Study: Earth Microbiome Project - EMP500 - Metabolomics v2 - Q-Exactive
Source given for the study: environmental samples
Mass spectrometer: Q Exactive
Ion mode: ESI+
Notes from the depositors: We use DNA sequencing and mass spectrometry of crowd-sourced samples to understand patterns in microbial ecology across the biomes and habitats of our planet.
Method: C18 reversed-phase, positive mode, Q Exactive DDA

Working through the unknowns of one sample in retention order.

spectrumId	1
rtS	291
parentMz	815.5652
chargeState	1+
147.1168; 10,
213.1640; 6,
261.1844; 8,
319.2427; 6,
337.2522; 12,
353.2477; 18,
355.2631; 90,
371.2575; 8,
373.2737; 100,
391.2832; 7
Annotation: Fragments with one fitting formula: 147.1168 C11H15+. No formula scored well. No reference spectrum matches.

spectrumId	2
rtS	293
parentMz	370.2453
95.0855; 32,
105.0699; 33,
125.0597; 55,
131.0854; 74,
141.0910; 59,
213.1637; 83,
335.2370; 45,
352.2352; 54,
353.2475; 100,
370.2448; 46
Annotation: Tentative composition C24H33O3+. The selected precursor is its M+1 isotope peak.

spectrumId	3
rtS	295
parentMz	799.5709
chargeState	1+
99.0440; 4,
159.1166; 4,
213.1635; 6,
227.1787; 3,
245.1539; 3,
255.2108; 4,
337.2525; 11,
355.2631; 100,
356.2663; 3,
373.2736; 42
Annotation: Tentative composition C48H79O9+. Another ion of the same compound would help confirm this.
Annotated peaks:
  373.2736 = C24H37O3+
  355.2631 = C24H35O2+
  337.2525 = C24H33O+
  255.2108 = C19H27+
  213.1635 = C16H21+
